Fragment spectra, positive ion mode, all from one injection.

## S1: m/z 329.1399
329.1408 100 C20H17N4O+ precursor
284.1182 20 C19H14N3+ loss of CH3NO
311.1301 18 C20H15N4+ loss of H2O
273.1261 10 C18H15N3+•
300.1132 4 C19H14N3O+ loss of CH3N
259.1101 4 C17H13N3+•
312.1140 3 C20H14N3O+ loss of NH3
286.1331 3 C19H16N3+ loss of HNCO
283.1096 2
258.1013 2
117.0551 2
95.0495 2 C6H7O+
121.0650 2 C8H9O+
123.0805 2
109.0649 1 C7H9O+
147.0804 1 C10H11O+
135.0805 1
149.0958 1
118.0581 1
187.1118 1
161.0962 1
285.1229 1
ID: C20H17N4O+; most likely C20H16N4O as [M+H]+. No structure assigned. RT 4.0 min.

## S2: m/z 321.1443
321.1444 100 C16H21N2O5+ precursor
303.1339 29 C16H19N2O4+ loss of H2O
259.1443 20 C15H19N2O2+ loss of CH2O3
191.0849 10 C15H11+
277.0956 9 C14H15NO5+•
289.1189 9 C15H17N2O4+ loss of CH4O
303.1689 7
114.0551 7 C5H8NO2+
285.1216 6
275.1360 6
289.0596 6
257.1204 5
217.0749 5
187.1113 4 C13H15O+
261.1218 4
277.1566 4
303.0959 4
215.1053 4
271.1070 4 C15H15N2O3+ loss of CH6O2
123.0808 3
304.1187 3 C16H18NO5+ loss of NH3
289.1544 3
ID: C16H21N2O5+; most likely C16H20N2O5 as [M+H]+. No structure assigned. RT 4.0 min.

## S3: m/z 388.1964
326.1958 100 C17H28NO5+ loss of CH2O3
172.0968 92 C8H14NO3+
353.1207 90
154.0863 87 C8H12NO2+
89.0602 62 C4H9O2+
370.1821 50
137.0961 47 C9H13O+
353.1617 46
307.1173 45 C16H19O6+ loss of C2H11NO2
370.1380 43
335.1429 41
335.1182 41
371.1282 41
135.0805 38
325.1295 38
153.0906 37 C9H13O2+
342.1906 36 C17H28NO6+ loss of CH2O2
133.0861 34
317.1378 33 C18H21O5+ loss of H9NO3
124.0759 29 C7H10NO+
190.1076 28 C8H16NO4+
125.0597 26 C7H9O2+
ID: Tentative composition C18H30NO8+. Another ion of the same compound would help confirm this. RT 4.0 min.

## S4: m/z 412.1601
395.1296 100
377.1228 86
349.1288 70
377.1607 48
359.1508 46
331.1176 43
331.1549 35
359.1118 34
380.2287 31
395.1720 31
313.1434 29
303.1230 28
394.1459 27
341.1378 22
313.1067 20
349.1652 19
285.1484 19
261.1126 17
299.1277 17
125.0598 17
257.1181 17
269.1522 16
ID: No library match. No confident formula. Losses from the precursor: H2O + NH3 to 377.1228. Small ions: 125.0598 C7H9O2+. RT 4.1 min.

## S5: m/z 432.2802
89.0602 100 C4H9O2+ (*CCOCCO)
133.0860 71
177.1121 18 C8H17O4+ (*CCOCCOCCOCCO)
415.2536 16 C18H39O10+ loss of NH3
87.0446 5 C4H7O2+
221.1381 3
131.0703 2
371.2274 2
327.2015 2
283.1750 2
107.0707 1
239.1487 1
175.0967 1
ID: Likely Nonaethylene glycol, OCCOCCOCCOCCOCCOCCOCCOCCOCCO (C18H38O10, [M+NH4]+). Likely class: Organooxygen compounds. RT 4.1 min.
Structure candidates for C18H38O10 [M+NH4]+, most likely first: 0.88 Nonaethylene glycol, OCCOCCOCCOCCOCCOCCOCCOCCOCCO; 0.12 something else

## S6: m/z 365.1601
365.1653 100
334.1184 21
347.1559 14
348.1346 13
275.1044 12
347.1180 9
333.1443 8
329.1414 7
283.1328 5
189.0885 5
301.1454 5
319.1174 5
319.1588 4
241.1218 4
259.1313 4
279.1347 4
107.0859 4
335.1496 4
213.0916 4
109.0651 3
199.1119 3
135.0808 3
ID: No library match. No confident formula. Losses from the precursor: NH3 to 348.1346, CH2O to 335.1496, CH5N to 334.1184, CH2O2 + H2O to 301.1454. Small ions: 109.0651 C7H9O+, 107.0859 C8H11+. RT 4.1 min.

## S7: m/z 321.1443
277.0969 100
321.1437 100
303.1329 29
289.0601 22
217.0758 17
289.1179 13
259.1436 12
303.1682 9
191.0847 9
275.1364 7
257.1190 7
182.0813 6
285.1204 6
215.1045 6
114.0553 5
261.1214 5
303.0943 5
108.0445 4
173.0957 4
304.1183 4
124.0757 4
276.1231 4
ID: Tentative composition C16H21N2O5+. A better scan would help confirm this. RT 4.1 min.

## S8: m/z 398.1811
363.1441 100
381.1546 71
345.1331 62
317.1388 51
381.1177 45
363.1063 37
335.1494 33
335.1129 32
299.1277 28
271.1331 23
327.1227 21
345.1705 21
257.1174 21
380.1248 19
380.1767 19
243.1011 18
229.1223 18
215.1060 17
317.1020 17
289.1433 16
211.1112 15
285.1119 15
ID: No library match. Ranked ion formulas (unconfirmed): C19H28NO8+, score 0.53. The first would be C19H24O8 as [M+NH4]+. Under C19H28NO8+: fragment formulas: 381.1546 C19H25O8+, 363.1441 C19H23O7+, 345.1331 C19H21O6+, 335.1494 C18H23O6+, 335.1129 C17H19O7+, 327.1227 C19H19O5+, 317.1388 C18H21O5+, 317.1020 C17H17O6+, 299.1277 C18H19O4+, 289.1433 C17H21O4+, 285.1119 C17H17O4+, 271.1331 C17H19O3+, 257.1174 C16H17O3+, 229.1223 C15H17O2+, 215.1060 C14H15O2+, 211.1112 C15H15O+. Losses from the precursor: NH3 to 381.1546, H2O + NH3 to 363.1441. RT 4.1 min.

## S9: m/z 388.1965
326.1964 100 C17H28NO5+ loss of CH2O3
353.1200 45
342.1920 43 C17H28NO6+ loss of CH2O2
370.1827 31
154.0859 28 C8H12NO2+
335.1467 25
172.0971 24 C8H14NO3+
353.1579 24
307.1148 23
370.1386 21
317.1366 20
371.1290 20
335.1101 19
325.1247 18
153.0912 14 C9H13O2+
190.1071 13 C8H16NO4+
135.0806 13
307.1521 12
112.0758 12 C6H10NO+
138.0914 12 C8H12NO+
177.0906 12 C11H13O2+
137.0962 11 C9H13O+
ID: Tentative composition C18H30NO8+. RT 4.1 min.

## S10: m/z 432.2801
89.0602 100 C4H9O2+ (*CCOCCO)
133.0860 77
177.1122 19 C8H17O4+ (*CCOCCOCCOCCO)
415.2534 18 C18H39O10+ loss of NH3
87.0446 6 C4H7O2+
221.1385 3
131.0705 2
283.1750 2
371.2280 2
327.2014 2
379.1370 2
239.1490 2
107.0708 1
414.1596 1
397.1508 1
386.1690 1
ID: Likely Nonaethylene glycol, OCCOCCOCCOCCOCCOCCOCCOCCOCCO (C18H38O10, [M+NH4]+). Likely class: Organooxygen compounds. RT 4.2 min.
Structure candidates for C18H38O10 [M+NH4]+, most likely first: 0.88 Nonaethylene glycol, OCCOCCOCCOCCOCCOCCOCCOCCOCCO; 0.12 something else

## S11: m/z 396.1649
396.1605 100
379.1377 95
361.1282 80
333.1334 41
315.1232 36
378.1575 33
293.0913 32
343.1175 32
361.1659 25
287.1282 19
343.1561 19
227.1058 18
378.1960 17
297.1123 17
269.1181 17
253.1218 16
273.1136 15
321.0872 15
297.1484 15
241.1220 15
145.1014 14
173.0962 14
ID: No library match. Ranked ion formulas (unconfirmed): C19H26NO8+, score 0.93. Under C19H26NO8+: assigned ions: 379.1377 C19H23O8+, 361.1282 C19H21O7+, 343.1175 C19H19O6+, 333.1334 C18H21O6+, 315.1232 C18H19O5+, 297.1123 C18H17O4+, 287.1282 C17H19O4+, 269.1181 C17H17O3+, 253.1218 C17H17O2+, 241.1220 C16H17O2+, 227.1058 C15H15O2+. Losses from the precursor: H2O + NH3 to 361.1282. RT 4.2 min.

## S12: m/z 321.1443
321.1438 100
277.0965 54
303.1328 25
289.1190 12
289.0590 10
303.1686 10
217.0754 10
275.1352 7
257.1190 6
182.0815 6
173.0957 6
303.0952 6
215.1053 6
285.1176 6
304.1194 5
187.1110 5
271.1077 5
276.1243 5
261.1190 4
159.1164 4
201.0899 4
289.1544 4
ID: Tentative composition C16H21N2O5+. A better scan would help confirm this. RT 4.2 min.

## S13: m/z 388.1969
326.1964 100 C17H28NO5+ loss of CH2O3
353.1226 46
342.1923 34 C17H28NO6+ loss of CH2O2
335.1494 31 C18H23O6+ loss of 2 H2O + NH3
353.1603 31 C18H25O7+ loss of H2O + NH3
325.1286 28 C16H21O7+ loss of C2H9NO
307.1170 23 C16H19O6+ loss of C2H11NO2
335.1124 22
172.0967 21 C8H14NO3+
371.1276 20
307.1541 19 C17H23O5+ loss of CH7NO3
370.1826 17
370.1304 15
154.0861 15 C8H12NO2+
317.1391 14 C18H21O5+ loss of H9NO3
109.0650 14 C7H9O+
135.0802 14
289.1437 13 C17H21O4+ loss of CH9NO4
123.0808 13
95.0498 12 C6H7O+
83.0498 12 C5H7O+
149.0966 11
ID: Tentative composition C18H30NO8+. RT 4.3 min.

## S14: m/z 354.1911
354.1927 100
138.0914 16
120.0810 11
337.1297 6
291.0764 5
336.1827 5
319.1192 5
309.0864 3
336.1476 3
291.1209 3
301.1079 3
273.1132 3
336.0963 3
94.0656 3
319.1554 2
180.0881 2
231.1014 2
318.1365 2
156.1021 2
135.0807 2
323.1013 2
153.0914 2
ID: C18H28NO6+; most likely C18H27NO6 as [M+H]+. No structure assigned. RT 4.3 min.

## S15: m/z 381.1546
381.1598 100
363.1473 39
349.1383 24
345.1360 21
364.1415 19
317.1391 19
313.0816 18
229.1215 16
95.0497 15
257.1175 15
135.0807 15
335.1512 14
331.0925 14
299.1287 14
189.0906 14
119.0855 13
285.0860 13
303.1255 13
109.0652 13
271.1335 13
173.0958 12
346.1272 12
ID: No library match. No confident formula. Losses from the precursor: CH2O2 + H2O to 317.1391. Small ions: 119.0855 C9H11+, 109.0652 C7H9O+, 95.0497 C6H7O+. RT 4.3 min.

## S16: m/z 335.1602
335.1597 100 C17H23N2O5+ precursor
303.1336 63 C16H19N2O4+ loss of CH4O
317.1469 15
229.0971 12 C13H13N2O2+
317.1094 7
289.1510 7
275.1360 6
271.1343 5
299.1310 5
229.1229 5 C15H17O2+
230.1023 4
211.1118 4 C15H15O+
271.1053 4
105.0702 4 C8H9+
243.1389 3 C16H19O2+ loss of CH4N2O3
194.1173 3 C11H16NO2+
215.1070 3 C14H15O2+
201.1268 3 C14H17O+
145.1012 3
157.1011 3 C12H13+
109.0649 3 C7H9O+
243.1112 3
ID: Tentative composition C17H23N2O5+. RT 4.4 min.

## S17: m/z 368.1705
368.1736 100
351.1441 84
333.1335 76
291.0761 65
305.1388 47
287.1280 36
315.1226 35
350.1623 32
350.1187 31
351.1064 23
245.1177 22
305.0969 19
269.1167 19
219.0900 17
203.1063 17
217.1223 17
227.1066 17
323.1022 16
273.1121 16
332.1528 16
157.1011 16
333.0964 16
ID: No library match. No confident formula. Losses from the precursor: NH3 to 351.1441, H2O + NH3 to 333.1335. Small ions: 157.1011 C12H13+. RT 4.4 min.

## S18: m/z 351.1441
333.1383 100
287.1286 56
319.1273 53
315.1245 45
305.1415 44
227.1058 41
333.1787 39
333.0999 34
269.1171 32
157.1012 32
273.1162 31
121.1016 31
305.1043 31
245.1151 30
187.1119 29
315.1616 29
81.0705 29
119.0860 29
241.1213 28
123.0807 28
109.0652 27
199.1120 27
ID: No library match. No confident formula. Losses from the precursor: 2 H2O to 315.1245, CH2O2 + H2O to 287.1286. Small ions: 157.1012 C12H13+, 119.0860 C9H11+, 109.0652 C7H9O+. RT 4.4 min.

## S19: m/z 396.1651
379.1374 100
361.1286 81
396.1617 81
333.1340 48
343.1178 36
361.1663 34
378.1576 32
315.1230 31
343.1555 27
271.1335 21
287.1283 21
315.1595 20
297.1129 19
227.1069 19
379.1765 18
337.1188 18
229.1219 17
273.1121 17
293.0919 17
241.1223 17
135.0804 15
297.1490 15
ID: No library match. No confident formula. Losses from the precursor: H2O + NH3 to 361.1286. RT 4.4 min.

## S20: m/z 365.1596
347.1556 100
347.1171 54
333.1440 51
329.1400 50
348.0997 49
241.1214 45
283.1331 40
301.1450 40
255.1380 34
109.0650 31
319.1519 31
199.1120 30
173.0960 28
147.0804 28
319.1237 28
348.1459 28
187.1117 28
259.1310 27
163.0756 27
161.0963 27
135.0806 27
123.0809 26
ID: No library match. No confident formula. Losses from the precursor: 2 H2O to 329.1400, CH2O2 + H2O to 301.1450. Small ions: 109.0650 C7H9O+. RT 4.4 min.

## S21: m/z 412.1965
395.1275 100
377.1223 98
377.1609 82
359.1491 60 C20H23O6+ loss of 2 H2O + NH3
349.1279 57 C18H21O7+ loss of C2H9NO
331.1546 47 C19H23O5+ loss of CH7NO3
395.1723 42
331.1173 40 C18H19O6+ loss of C2H11NO2
313.1437 36 C19H21O4+ loss of CH9NO4
359.1117 31
349.1660 26
341.1388 25 C20H21O5+ loss of H9NO3
394.1446 22
303.1225 22 C17H19O5+
285.1123 21 C17H17O4+
243.1376 20 C16H19O2+
173.0960 20
227.1069 20
317.1392 20 C18H21O5+ loss of C2H9NO3
245.1169 18 C15H17O3+
259.1340 18 C16H19O3+
241.1232 18
ID: C20H30NO8+; most likely C20H26O8 as [M+NH4]+. No structure assigned. RT 4.4 min.

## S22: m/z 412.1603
395.1335 100 C19H23O9+ loss of NH3
377.1222 96 C19H21O8+ loss of H2O + NH3
377.1607 95
359.1491 68
349.1283 59 C18H21O7+ loss of CH5NO2
395.1715 58
331.1544 54
331.1173 45 C18H19O6+ loss of CH7NO3
313.1435 42
359.1119 33 C19H19O7+ loss of 2 H2O + NH3
349.1656 28
271.1329 25 C17H19O3+
303.1226 25 C17H19O5+
341.1388 24
299.1281 24 C18H19O4+
289.1435 24 C17H21O4+
269.1519 23
227.1064 22 C15H15O2+
394.1417 21
241.1219 21 C16H17O2+
285.1482 20 C18H21O3+
313.1068 20 C18H17O5+ loss of CH9NO4
ID: C19H26NO9+; most likely C19H22O9 as [M+NH4]+. No structure assigned. RT 4.4 min.

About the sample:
Source given for the study: environmental samples
Mass spectrometer: Q Exactive
Preparation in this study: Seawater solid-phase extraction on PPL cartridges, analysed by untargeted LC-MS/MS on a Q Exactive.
Material: coastal sea water DOM
Extract: PPL solid-phase extraction
Project: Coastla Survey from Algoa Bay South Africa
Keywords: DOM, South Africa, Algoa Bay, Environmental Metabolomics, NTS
